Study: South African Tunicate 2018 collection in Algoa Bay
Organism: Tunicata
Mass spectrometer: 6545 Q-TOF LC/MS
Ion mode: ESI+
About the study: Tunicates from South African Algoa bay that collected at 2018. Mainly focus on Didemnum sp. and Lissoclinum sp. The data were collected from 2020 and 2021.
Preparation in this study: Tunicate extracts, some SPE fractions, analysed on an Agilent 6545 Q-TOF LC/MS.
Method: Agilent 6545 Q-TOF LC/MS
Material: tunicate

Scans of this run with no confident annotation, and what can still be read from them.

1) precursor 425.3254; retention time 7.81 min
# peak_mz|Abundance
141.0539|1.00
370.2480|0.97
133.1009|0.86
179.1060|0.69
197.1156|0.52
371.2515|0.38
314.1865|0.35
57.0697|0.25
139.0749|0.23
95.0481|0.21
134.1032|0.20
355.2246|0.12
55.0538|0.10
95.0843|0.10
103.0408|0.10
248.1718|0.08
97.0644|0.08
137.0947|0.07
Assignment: Ion formula probably C25H45O5+. This scan alone may not settle the call.
Fragment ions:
  55.0538 C4H7+
  57.0697 C4H9+
  95.0481 C6H7O+
  97.0644 C6H9O+
  133.1009 C10H13+
  139.0749 C8H11O2+
  141.0539 C7H9O3+
  179.1060 C11H15O2+

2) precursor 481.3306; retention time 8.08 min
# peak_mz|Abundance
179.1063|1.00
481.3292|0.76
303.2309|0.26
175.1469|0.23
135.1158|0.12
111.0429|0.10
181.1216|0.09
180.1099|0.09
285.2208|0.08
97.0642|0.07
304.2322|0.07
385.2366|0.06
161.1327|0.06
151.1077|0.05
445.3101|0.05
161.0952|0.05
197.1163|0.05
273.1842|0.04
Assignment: Low-mass fragments fit 161.1327 C12H17+, 151.1077 C5H15N2O3+. No confident formula. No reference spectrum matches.

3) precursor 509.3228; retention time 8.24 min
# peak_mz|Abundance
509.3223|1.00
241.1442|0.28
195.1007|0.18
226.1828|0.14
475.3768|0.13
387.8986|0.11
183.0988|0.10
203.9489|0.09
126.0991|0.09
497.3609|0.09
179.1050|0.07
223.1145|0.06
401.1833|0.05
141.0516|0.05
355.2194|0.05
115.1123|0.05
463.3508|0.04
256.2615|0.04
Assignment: Ion formula probably C30H46NaO5+. This scan alone may not settle the call.

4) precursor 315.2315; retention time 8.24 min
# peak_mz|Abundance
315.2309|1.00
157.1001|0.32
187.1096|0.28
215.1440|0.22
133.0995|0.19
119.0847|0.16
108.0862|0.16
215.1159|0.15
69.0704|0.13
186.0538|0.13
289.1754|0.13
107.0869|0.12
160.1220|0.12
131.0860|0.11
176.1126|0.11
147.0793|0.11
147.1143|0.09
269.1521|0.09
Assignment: Ion formula probably C21H31O2+.

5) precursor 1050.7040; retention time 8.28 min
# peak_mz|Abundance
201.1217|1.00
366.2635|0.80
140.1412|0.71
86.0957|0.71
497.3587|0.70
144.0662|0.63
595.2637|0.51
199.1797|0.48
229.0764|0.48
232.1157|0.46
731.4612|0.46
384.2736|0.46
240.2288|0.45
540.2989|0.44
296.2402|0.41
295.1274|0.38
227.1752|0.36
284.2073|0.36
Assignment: Tentatively CCC(C)CCCCCCCCC1CC(=O)NC(CCC(=O)OC)C(=O)NC(CC(C)C)C(=O)NC(CC(C)C)C(=O)NC(C(C)C)C(=O)NC(CC(=O)O)C(=O)NC(CC(C)C)C(=O)NC(C(C)CC)C(=O)O1 or a related isomer (C54H95N7O13, [M+H]+).
Fragment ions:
  86.0957 C5H12N+
  144.0662 C6H10NO3+
  199.1797 C11H23N2O+
  227.1752 C12H23N2O2+
  229.0764 C16H9N2+
  284.2073 C13H26N5O2+
  296.2402 C10H30N7O3+
  595.2637 C27H39N4O11+

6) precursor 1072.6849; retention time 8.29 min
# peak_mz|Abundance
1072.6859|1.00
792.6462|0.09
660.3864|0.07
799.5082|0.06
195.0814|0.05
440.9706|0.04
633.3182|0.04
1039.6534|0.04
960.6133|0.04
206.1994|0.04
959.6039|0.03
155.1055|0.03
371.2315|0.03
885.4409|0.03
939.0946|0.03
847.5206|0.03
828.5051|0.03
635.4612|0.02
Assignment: Ion formula probably C54H95N7NaO13+. This scan alone may not settle the call.
Fragment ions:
  195.0814 C14H11O+
  1072.6859 precursor

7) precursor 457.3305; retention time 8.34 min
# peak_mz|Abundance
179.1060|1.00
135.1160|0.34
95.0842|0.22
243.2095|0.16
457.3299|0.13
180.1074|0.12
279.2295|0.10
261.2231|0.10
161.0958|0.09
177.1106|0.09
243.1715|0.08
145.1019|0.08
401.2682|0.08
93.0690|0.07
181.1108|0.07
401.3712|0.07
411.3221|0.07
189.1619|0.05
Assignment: Ion formula probably C29H45O4+.
Fragment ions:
  93.0690 C7H9+
  135.1160 C10H15+
  145.1019 C11H13+
  161.0958 C11H13O+
  179.1060 C11H15O2+
  243.2095 C18H27+
  401.2682 C25H37O4+ (C4H8 lost)
  457.3299 precursor

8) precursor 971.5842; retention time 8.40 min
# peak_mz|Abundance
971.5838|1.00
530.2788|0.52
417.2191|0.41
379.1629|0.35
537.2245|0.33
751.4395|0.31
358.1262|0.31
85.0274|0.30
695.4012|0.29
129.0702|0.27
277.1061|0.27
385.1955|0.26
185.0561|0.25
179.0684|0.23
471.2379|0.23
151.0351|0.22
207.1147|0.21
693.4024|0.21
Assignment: Low-mass fragments fit 129.0702 C10H9+, 85.0274 C4H5O2+. No confident formula. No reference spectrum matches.

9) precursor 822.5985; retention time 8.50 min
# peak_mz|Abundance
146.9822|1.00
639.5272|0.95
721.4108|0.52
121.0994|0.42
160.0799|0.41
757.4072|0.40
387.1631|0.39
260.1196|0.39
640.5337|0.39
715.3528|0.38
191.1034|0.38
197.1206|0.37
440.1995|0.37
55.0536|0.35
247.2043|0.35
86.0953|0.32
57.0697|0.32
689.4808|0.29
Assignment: Ion formula probably C45H86NNaO8P+.
Fragment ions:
  55.0536 C4H7+
  57.0697 C4H9+
  146.9822 C2H5NaO4P+
  191.1034 C10H16NaO2+
  197.1206 C14H15N+•

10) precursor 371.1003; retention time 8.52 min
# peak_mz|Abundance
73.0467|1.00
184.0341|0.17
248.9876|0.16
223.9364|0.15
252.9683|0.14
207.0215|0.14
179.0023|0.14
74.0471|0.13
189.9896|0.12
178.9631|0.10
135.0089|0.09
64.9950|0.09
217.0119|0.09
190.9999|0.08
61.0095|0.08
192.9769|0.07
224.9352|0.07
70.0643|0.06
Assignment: Low-mass fragments fit 70.0643 C4H8N+. No confident formula. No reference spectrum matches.

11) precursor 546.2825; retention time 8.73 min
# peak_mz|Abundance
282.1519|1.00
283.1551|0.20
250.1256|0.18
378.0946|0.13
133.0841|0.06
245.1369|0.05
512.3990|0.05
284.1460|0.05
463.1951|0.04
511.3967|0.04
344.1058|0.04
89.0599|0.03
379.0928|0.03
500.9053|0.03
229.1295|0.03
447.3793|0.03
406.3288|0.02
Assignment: Formula candidates: C29H44N3O3S2+ (score 0.10, explains 71%). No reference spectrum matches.

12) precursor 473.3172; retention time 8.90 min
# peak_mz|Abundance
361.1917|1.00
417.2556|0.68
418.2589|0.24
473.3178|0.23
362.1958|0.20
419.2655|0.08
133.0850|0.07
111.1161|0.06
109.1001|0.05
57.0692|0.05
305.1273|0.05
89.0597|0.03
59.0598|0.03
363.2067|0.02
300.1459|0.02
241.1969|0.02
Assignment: Ion formula probably C29H46O3P+. Class: Benzene and substituted derivatives.
Candidates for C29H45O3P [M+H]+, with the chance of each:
  CC(C)(C)c1ccc(OP(C)(=O)Oc2ccc(C(C)(C)C)cc2C(C)(C)C)c(C(C)(C)C)c1 (30%)
  bis(2,4-ditert-butylphenyl) methyl phosphite, COP(Oc1ccc(C(C)(C)C)cc1C(C)(C)C)Oc1ccc(C(C)(C)C)cc1C(C)(C)C (11%)
  Cc1cc(C(C)(C)C)c(OP(O)Oc2ccc(C(C)(C)C)cc2C(C)(C)C)c(C(C)(C)C)c1 (4%)
  Cc1cc(C(C)(C)C)cc(C(C)(C)C)c1OP(O)Oc1ccc(C(C)(C)C)cc1C(C)(C)C (3%)
  something else (52%)
Fragment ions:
  57.0692 C4H9+
  109.1001 C8H13+
  111.1161 C8H15+
  361.1917 C21H30O3P+
  417.2556 C25H38O3P+ (C4H8 lost)
  473.3178 precursor

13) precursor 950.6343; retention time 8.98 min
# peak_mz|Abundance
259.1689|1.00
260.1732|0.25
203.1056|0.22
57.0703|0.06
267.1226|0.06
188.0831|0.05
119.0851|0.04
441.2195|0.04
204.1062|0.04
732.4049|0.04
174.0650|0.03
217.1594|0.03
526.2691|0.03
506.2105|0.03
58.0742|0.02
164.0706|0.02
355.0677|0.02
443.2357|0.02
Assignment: Ion formula probably C56H88NO11+.
Fragment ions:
  57.0703 C4H9+
  119.0851 C9H11+
  203.1056 C13H15O2+
  259.1689 C17H23O2+
  267.1226 C14H19O5+

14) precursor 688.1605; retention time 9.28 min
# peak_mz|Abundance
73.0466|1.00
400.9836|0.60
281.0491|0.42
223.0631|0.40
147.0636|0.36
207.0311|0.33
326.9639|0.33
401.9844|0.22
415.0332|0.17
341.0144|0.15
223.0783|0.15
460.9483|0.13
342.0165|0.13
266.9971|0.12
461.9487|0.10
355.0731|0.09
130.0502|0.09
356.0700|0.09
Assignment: Low-mass fragments fit 130.0502 C5H8NO3+. No confident formula. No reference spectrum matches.

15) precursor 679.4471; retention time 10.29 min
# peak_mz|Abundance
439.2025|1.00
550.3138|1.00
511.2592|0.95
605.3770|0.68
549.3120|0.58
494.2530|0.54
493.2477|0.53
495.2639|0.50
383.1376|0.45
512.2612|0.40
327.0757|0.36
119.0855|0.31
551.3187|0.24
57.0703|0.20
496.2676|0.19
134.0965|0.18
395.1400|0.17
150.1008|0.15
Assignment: Low-mass fragments fit 134.0965 C9H12N+, 119.0855 C9H11+, 57.0703 C4H9+. No confident formula. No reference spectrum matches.

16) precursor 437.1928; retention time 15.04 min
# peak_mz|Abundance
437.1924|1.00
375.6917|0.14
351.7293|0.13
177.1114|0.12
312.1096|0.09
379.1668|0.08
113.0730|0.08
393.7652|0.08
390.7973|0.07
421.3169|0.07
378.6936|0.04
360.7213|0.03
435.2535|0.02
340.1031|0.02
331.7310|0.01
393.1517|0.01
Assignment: Ion formula probably C24H30NaO6+. This scan alone may not settle the call.

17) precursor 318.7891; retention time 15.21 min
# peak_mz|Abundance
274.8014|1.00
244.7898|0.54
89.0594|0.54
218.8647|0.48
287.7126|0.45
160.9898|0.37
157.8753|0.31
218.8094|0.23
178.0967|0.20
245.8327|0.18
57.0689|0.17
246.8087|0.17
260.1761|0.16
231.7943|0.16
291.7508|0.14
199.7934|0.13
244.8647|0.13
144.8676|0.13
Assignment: Likely inorganic or metal-containing ion.
